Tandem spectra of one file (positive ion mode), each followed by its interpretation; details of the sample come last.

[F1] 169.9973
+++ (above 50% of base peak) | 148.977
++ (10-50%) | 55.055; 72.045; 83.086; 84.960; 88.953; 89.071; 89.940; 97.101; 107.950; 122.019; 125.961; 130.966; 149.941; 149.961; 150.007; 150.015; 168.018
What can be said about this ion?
Likely inorganic or metal-containing ion. Eluted at 8.4 min.

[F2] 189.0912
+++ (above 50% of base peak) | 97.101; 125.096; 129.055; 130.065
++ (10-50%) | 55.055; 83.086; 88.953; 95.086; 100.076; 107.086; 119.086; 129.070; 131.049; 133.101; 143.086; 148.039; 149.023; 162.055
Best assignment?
Ion formula probably C12H13O2+. May be an in-source fragment. Eluted at 3.8 min.

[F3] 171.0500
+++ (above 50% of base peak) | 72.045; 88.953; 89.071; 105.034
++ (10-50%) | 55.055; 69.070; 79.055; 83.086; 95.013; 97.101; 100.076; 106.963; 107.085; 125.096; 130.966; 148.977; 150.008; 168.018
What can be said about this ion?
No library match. Formula: undetermined. By mass alone: 100.076 C5H10NO+, 72.045 C3H6NO+. Eluted at 1.9 min.

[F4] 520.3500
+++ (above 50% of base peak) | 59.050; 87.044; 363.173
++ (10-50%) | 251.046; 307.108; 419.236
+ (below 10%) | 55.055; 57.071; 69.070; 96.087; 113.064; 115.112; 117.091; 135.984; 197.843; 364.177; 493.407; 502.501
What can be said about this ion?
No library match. Formula: undetermined. By mass alone: 115.112 C7H15O+, 87.044 C4H7O2+, 69.070 C5H9+, 59.050 C3H7O+, 57.071 C4H9+, 55.055 C4H7+. Eluted at 6.0 min.

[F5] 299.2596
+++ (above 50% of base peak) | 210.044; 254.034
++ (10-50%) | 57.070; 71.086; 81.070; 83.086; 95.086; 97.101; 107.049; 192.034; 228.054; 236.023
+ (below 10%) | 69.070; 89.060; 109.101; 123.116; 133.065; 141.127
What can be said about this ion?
Ion C18H35O3+, likely [M+H]+ of C18H34O3; structure open. Some main peaks are unassigned, so the spectrum may be mixed. Eluted at 3.8 min.

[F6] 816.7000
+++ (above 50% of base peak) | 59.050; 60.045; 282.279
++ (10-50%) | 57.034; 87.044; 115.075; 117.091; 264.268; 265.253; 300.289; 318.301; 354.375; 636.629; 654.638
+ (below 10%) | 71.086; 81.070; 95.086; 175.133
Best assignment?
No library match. Formula: undetermined. By mass alone: 117.091 C6H13O2+, 115.075 C6H11O2+, 95.086 C7H11+, 87.044 C4H7O2+, 81.070 C6H9+, 71.086 C5H11+, 60.045 C2H6NO+, 59.050 C3H7O+, 57.034 C3H5O+. Eluted at 5.9 min.

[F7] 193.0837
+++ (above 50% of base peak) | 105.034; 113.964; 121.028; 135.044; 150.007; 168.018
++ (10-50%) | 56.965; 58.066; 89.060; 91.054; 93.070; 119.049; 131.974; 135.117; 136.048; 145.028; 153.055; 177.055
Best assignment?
Ion formula probably C9H14NaO3+. Another ion of the same compound would help confirm this. Some main peaks are unassigned, so the spectrum may be mixed. Eluted at 2.9 min.

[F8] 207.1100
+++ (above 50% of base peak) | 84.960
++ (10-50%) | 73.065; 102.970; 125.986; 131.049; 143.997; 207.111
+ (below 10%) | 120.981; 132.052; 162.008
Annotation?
Composition C9H16N2NaO2+; not identified further. Another ion of the same compound would help confirm this. Some main peaks are unassigned, so the spectrum may be mixed. Eluted at 2.4 min.

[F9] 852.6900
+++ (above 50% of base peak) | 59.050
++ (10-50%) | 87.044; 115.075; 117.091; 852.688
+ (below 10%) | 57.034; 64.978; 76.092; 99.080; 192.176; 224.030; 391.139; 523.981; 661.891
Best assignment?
Likely the lipid HexCer 42:0;O3 (C48H95NO9, [M+Na]+). Another ion of the same compound would help confirm this. Eluted at 7.2 min.
Annotated peaks: 852.688 = precursor; 192.176 = C13H22N+; 117.091 = C6H13O2+; 115.075 = C6H11O2+; 99.080 = C6H11O+; 87.044 = C4H7O2+; 59.050 = C3H7O+; 57.034 = C3H5O+

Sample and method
Mass spectrometer: Q Exactive
This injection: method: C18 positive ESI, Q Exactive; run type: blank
Dataset: Amerindians UrbanizationGradient
Repository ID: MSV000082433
